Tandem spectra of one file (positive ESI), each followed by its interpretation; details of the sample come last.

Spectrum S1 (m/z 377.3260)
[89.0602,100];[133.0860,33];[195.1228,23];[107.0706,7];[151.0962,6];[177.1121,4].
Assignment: [M+H]+ of C21H44O5; a weak lead is 2-[2-[2-(2-tridecoxyethoxy)ethoxy]ethoxy]ethanol, CCCCCCCCCCCCCOCCOCCOCCOCCO or something close to it. Estimated probability 0.57. tR 10.7 min.
Peak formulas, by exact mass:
107.0706 C4H11O3+
151.0962 C6H15O4+
195.1228 C8H19O5+ (loss of C13H26)
Structure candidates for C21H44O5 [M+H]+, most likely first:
2-[2-[2-(2-tridecoxyethoxy)ethoxy]ethoxy]ethanol, CCCCCCCCCCCCCOCCOCCOCCOCCO, p=0.57
none of these, p=0.43

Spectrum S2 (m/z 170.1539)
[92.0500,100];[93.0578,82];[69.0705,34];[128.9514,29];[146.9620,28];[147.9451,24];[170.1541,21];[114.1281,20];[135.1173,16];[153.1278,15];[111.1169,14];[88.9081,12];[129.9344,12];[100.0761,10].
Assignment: The ion is C10H20NO+. tR 10.6 min.

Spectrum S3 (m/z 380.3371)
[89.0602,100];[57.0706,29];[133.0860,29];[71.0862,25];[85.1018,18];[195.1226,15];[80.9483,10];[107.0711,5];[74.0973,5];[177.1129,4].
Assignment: Likely 3,6,9,12-Tetraoxatetracosan-1-ol, CCCCCCCCCCCCOCCOCCOCCOCCO or a close isomer (C20H42O5, [M+NH4]+). Estimated probability 0.80. tR 10.5 min.
Peak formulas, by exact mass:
57.0706 C4H9+
71.0862 C5H11+
85.1018 C6H13+
107.0711 C4H11O3+
195.1226 C8H19O5+ (loss of C12H27N)
Structure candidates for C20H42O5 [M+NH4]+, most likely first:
3,6,9,12-Tetraoxatetracosan-1-ol, CCCCCCCCCCCCOCCOCCOCCOCCO, p=0.80
2-[2-[2-[2-(5-methylundecoxy)ethoxy]ethoxy]ethoxy]ethanol, CCCCCCC(C)CCCCOCCOCCOCCOCCO, p=0.05
none of these, p=0.15

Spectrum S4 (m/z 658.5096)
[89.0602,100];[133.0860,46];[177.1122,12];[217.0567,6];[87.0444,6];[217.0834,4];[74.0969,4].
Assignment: Likely formula C33H68O11 ([M+NH4]+, ion C33H72NO11+). Class: Organooxygen compounds. Estimated probability 0.77. tR 10.6 min.
Peak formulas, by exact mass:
87.0444 C4H7O2+
89.0602 C4H9O2+
133.0860 C6H13O3+
177.1122 C8H17O4+
217.0567 C5H13O9+
Structure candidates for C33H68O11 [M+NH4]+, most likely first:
C13-Alcohol-10-ethoxylate, CCCCCCCCCCCCCOCCOCCOCCOCCOCCOCCOCCOCCOCCOCCO, p=0.23
CCCCCCCCCCCC(C)OCCOCCOCCOCCOCCOCCOCCOCCOCCOCCO, p=0.20
CC(C)CCCCCCCCCCOCCOCCOCCOCCOCCOCCOCCOCCOCCOCCO, p=0.05
none of these, p=0.52

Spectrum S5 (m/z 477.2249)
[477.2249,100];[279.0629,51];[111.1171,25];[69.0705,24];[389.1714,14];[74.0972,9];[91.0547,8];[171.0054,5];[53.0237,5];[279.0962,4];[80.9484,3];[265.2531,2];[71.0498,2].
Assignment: [M+Na]+ of C27H34O6; a weak lead is CC(C)C(=O)OCC(C)(C)C(OC(=O)c1ccccc1C(=O)OCc1ccccc1)C(C)C or something close to it. Estimated probability 0.52. tR 10.7 min.
Peak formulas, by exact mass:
69.0705 C5H9+
71.0498 C4H7O+
91.0547 C7H7+
111.1171 C8H15+
279.0629 C15H12NaO4+ (loss of C12H22O2)
477.2249 C27H34NaO6+ precursor
Structure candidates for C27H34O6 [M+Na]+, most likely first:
CC(C)C(=O)OCC(C)(C)C(OC(=O)c1ccccc1C(=O)OCc1ccccc1)C(C)C, p=0.52
CCCC(=O)OCC(C)(C)C(OC(=O)c1ccccc1C(=O)OCc1ccccc1)C(C)C, p=0.06
none of these, p=0.42

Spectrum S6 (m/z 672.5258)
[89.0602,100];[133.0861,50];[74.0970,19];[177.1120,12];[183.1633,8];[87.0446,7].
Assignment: Likely CCCCCCCCCCCCCCOCCOCCOCCOCCOCCOCCOCCOCCOCCOCCO or a close isomer (C34H70O11, [M+NH4]+). Class: Organooxygen compounds. Estimated probability 0.75. tR 10.8 min.
Peak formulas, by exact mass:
87.0446 C4H7O2+
89.0602 C4H9O2+
133.0861 C6H13O3+
177.1120 C8H17O4+
Structure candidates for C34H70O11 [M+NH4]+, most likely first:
CCCCCCCCCCCCCCOCCOCCOCCOCCOCCOCCOCCOCCOCCOCCO, p=0.75
none of these, p=0.25

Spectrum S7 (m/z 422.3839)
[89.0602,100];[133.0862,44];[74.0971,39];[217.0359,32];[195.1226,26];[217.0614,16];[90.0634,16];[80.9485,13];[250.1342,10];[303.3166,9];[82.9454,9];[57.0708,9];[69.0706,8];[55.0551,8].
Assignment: The ion is C23H52NO5+. This scan alone may not settle the call. Estimated probability 0.93. tR 10.7 min.
Peak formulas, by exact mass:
55.0551 C4H7+
57.0708 C4H9+
69.0706 C5H9+
195.1226 C8H19O5+

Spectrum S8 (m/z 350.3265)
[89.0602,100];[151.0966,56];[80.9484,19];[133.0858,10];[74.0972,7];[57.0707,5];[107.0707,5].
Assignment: [M+NH4]+ of C19H40O4; a weak lead is 2-[2-(2-tridecoxyethoxy)ethoxy]ethanol, CCCCCCCCCCCCCOCCOCCOCCO or something close to it. Estimated probability 0.66. tR 10.7 min.
Peak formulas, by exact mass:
57.0707 C4H9+
107.0707 C4H11O3+
151.0966 C6H15O4+ (loss of C13H29N)
Structure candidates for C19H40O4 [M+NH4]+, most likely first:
2-[2-(2-tridecoxyethoxy)ethoxy]ethanol, CCCCCCCCCCCCCOCCOCCOCCO, p=0.66
2-[2-(2-tridecan-2-yloxyethoxy)ethoxy]ethanol, CCCCCCCCCCCC(C)OCCOCCOCCO, p=0.03
none of these, p=0.31

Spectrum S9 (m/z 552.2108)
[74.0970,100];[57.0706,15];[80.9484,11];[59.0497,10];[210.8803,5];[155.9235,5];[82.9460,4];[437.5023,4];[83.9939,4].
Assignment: By mass alone: 74.0970 C4H12N+, 59.0497 C3H7O+. Formula candidates: C25H35N3O9P+, score 0.10. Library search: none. tR 10.7 min.

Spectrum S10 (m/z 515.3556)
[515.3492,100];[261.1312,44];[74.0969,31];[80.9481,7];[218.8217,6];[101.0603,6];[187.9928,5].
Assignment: By mass alone: 101.0603 C5H9O2+, 74.0969 C4H12N+. No formula scored well. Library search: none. tR 10.7 min.

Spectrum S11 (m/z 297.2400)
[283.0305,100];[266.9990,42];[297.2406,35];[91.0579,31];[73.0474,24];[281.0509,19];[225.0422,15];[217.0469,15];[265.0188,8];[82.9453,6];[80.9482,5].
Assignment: The ion is C16H34NaO3+. This ion alone may not settle the call. Some main peaks are unassigned, so the spectrum may be mixed. tR 10.6 min.

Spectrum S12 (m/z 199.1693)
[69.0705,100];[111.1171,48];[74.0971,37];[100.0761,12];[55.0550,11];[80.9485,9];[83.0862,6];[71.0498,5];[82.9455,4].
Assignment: Likely formula C12H22O2 ([M+H]+, ion C12H23O2+). Estimated probability 0.88. tR 10.5 min.
Peak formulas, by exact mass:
55.0550 C4H7+ (loss of C8H16O2)
69.0705 C5H9+ (loss of C7H14O2)
71.0498 C4H7O+ (loss of C8H16O)
83.0862 C6H11+ (loss of C6H12O2)
111.1171 C8H15+ (loss of C4H8O2)

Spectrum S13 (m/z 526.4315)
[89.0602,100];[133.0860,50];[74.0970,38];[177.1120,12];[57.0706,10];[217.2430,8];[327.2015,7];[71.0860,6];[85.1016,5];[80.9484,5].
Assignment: Ion formula probably C27H60NO8+. Estimated probability 0.62. tR 10.7 min.
Peak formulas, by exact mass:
57.0706 C4H9+
71.0860 C5H11+
85.1016 C6H13+
327.2015 C14H31O8+ (loss of C13H29N)

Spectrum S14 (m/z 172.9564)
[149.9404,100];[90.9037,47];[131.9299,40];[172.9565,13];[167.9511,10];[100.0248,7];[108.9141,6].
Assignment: Likely inorganic or metal-containing ion. Estimated probability 0.80. tR 10.6 min.

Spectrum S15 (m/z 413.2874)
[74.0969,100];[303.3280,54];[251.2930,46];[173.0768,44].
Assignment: The ion is C21H42NaO6+. This ion alone may not settle the call. tR 10.8 min.

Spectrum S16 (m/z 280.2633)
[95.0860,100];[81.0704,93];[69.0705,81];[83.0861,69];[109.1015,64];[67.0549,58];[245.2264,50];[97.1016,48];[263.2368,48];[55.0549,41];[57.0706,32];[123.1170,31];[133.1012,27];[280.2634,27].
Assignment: Tentatively the lipid FA 18:2 amide (C18H33NO, [M+H]+). Estimated probability 0.66. tR 10.6 min.
Peak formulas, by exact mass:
55.0549 C4H7+
57.0706 C4H9+
67.0549 C5H7+
69.0705 C5H9+
81.0704 C6H9+ (loss of C12H25NO)
83.0861 C6H11+ (loss of C12H23NO)
95.0860 C7H11+ (loss of C11H23NO)
97.1016 C7H13+ (loss of C11H21NO)
109.1015 C8H13+ (loss of C10H21NO)
123.1170 C9H15+ (loss of C9H19NO)
133.1012 C10H13+ (loss of C8H21NO)
245.2264 C18H29+ (loss of H2O + NH3)
263.2368 C18H31O+ (loss of NH3)
280.2634 C18H34NO+ precursor

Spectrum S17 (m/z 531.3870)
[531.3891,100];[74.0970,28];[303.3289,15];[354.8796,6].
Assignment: Ion formula probably C27H56NaO8+. This ion alone may not settle the call. tR 10.8 min.

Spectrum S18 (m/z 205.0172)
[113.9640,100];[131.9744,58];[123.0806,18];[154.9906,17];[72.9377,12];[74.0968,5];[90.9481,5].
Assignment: Likely inorganic or metal-containing ion. Estimated probability 0.80. tR 10.8 min.

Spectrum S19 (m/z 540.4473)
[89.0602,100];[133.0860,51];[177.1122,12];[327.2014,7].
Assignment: [M+NH4]+ of C28H58O8; a weak lead is CCCCCCCCCCCCCCOCCOCCOCCOCCOCCOCCOCCO or something close to it. Estimated probability 0.60. tR 10.8 min.
Peak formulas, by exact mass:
327.2014 C14H31O8+
Structure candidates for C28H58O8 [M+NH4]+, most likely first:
CCCCCCCCCCCCCCOCCOCCOCCOCCOCCOCCOCCO, p=0.60
none of these, p=0.40

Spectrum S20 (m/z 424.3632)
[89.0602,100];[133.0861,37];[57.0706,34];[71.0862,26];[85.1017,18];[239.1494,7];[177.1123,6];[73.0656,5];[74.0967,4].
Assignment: [M+NH4]+ of C22H46O6; a weak lead is Laureth-5, CCCCCCCCCCCCOCCOCCOCCOCCOCCO or something close to it. Estimated probability 0.69. tR 10.5 min.
Peak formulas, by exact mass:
57.0706 C4H9+
71.0862 C5H11+
73.0656 C4H9O+
85.1017 C6H13+
239.1494 C10H23O6+ (loss of C12H27N)
Structure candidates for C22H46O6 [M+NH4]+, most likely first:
Laureth-5, CCCCCCCCCCCCOCCOCCOCCOCCOCCO, p=0.69
CCCCCC(C)CCCCCOCCOCCOCCOCCOCCO, p=0.07
CCCCCCCCC(C)CCOCCOCCOCCOCCOCCO, p=0.06
CCCCCCC(C)CCCCOCCOCCOCCOCCOCCO, p=0.03
none of these, p=0.15

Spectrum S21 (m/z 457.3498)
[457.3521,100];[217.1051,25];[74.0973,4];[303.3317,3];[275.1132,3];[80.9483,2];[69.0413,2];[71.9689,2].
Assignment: Likely formula C24H50O6 ([M+Na]+, ion C24H50NaO6+). Estimated probability 0.75. tR 10.7 min.
Peak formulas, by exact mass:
217.1051 C8H18NaO5+
457.3521 C24H50NaO6+ precursor

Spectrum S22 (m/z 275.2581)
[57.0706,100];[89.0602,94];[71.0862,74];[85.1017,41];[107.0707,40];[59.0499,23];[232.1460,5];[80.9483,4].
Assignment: Likely 2-(2-dodecoxyethoxy)ethanol, CCCCCCCCCCCCOCCOCCO or a close isomer (C16H34O3, [M+H]+). Estimated probability 0.77. tR 10.5 min.
Peak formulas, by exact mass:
57.0706 C4H9+
59.0499 C3H7O+
71.0862 C5H11+
85.1017 C6H13+ (loss of C10H22O3)
107.0707 C4H11O3+ (loss of C12H24)
Structure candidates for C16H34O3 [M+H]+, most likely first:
2-(2-dodecoxyethoxy)ethanol, CCCCCCCCCCCCOCCOCCO, p=0.77
none of these, p=0.23

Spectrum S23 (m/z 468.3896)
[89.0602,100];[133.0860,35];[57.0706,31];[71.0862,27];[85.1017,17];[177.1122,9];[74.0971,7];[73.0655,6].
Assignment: [M+NH4]+ of C24H50O7; a weak lead is Hexaethylene glycol monododecyl ether, CCCCCCCCCCCCOCCOCCOCCOCCOCCOCCO or something close to it. Estimated probability 0.56. tR 10.5 min.
Peak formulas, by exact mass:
57.0706 C4H9+
71.0862 C5H11+
73.0655 C4H9O+
85.1017 C6H13+
Structure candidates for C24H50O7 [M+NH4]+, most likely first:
Hexaethylene glycol monododecyl ether, CCCCCCCCCCCCOCCOCCOCCOCCOCCOCCO, p=0.56
none of these, p=0.44

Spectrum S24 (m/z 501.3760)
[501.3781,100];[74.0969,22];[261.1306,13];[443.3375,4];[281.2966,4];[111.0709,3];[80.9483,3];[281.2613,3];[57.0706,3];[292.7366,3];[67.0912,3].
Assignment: Ion formula probably C26H54NaO7+. This scan alone may not settle the call. tR 10.7 min.

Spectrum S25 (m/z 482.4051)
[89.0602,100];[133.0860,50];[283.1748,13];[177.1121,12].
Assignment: Likely formula C25H52O7 ([M+NH4]+, ion C25H56NO7+). Estimated probability 0.89. tR 10.6 min.
Structure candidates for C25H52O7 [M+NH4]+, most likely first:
CCCCCCCCCCCCCOCCOCCOCCOCCOCCOCCO, p=0.27
CCCCCCCCCCCC(C)OCCOCCOCCOCCOCCOCCO (in silico), p=0.08
none of these, p=0.65

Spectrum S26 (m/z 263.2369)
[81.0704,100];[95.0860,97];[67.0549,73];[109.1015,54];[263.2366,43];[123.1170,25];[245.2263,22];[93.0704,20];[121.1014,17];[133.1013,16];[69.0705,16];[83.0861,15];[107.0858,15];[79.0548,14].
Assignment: The ion is C18H31O+. Estimated probability 1.00. tR 10.6 min.
Peak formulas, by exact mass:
67.0549 C5H7+ (loss of C13H24O)
69.0705 C5H9+ (loss of C13H22O)
79.0548 C6H7+ (loss of C12H24O)
81.0704 C6H9+ (loss of C12H22O)
83.0861 C6H11+ (loss of C12H20O)
93.0704 C7H9+ (loss of C11H22O)
95.0860 C7H11+ (loss of C11H20O)
107.0858 C8H11+ (loss of C10H20O)
109.1015 C8H13+ (loss of C10H18O)
121.1014 C9H13+ (loss of C9H18O)
123.1170 C9H15+ (loss of C9H16O)
133.1013 C10H13+ (loss of C8H18O)
245.2263 C18H29+ (loss of H2O)
263.2366 C18H31O+ precursor

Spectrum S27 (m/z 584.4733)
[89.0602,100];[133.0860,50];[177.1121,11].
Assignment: [M+NH4]+ of C30H62O9; a weak lead is CCCCCCCCCCCCCCOCCOCCOCCOCCOCCOCCOCCOCCO or something close to it. Estimated probability 0.60. tR 10.8 min.
Peak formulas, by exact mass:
89.0602 C4H9O2+
133.0860 C6H13O3+
177.1121 C8H17O4+
Structure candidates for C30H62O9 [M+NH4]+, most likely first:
CCCCCCCCCCCCCCOCCOCCOCCOCCOCCOCCOCCOCCO, p=0.60
none of these, p=0.40

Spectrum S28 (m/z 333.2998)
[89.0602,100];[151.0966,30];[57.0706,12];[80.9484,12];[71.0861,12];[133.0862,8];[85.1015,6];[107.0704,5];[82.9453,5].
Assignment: [M+H]+ of C19H40O4; a weak lead is 2-[2-(2-tridecoxyethoxy)ethoxy]ethanol, CCCCCCCCCCCCCOCCOCCOCCO or something close to it. Estimated probability 0.63. tR 10.7 min.
Peak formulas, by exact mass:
57.0706 C4H9+
71.0861 C5H11+
85.1015 C6H13+
107.0704 C4H11O3+
151.0966 C6H15O4+ (loss of C13H26)
Structure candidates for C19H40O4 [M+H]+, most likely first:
2-[2-(2-tridecoxyethoxy)ethoxy]ethanol, CCCCCCCCCCCCCOCCOCCOCCO, p=0.63
2-[2-[2-(11-methyldodecoxy)ethoxy]ethoxy]ethanol, CC(C)CCCCCCCCCCOCCOCCOCCO, p=0.04
none of these, p=0.33

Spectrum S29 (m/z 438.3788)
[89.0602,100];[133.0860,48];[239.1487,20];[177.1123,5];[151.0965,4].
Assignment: Likely formula C23H48O6 ([M+NH4]+, ion C23H52NO6+). Estimated probability 0.89. tR 10.6 min.
Peak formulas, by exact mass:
151.0965 C6H15O4+
239.1487 C10H23O6+ (loss of C13H29N)
Structure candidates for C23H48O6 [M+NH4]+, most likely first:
2-[2-[2-[2-(2-tridecoxyethoxy)ethoxy]ethoxy]ethoxy]ethanol, CCCCCCCCCCCCCOCCOCCOCCOCCOCCO, p=0.20
CCCCCCCCCCCC(C)OCCOCCOCCOCCOCCO (in silico), p=0.11
none of these, p=0.69

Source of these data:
Source given for the study: environmental samples
Mass spectrometer: Q Exactive
Setting: shipboard incubation experiment
Method: LC-MS/MS positive mode, Q Exactive
Material: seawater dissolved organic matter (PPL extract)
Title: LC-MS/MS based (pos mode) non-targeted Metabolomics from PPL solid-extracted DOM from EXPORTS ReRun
Tags: dom, EXPORTS, Marine Metabolomics
Accession: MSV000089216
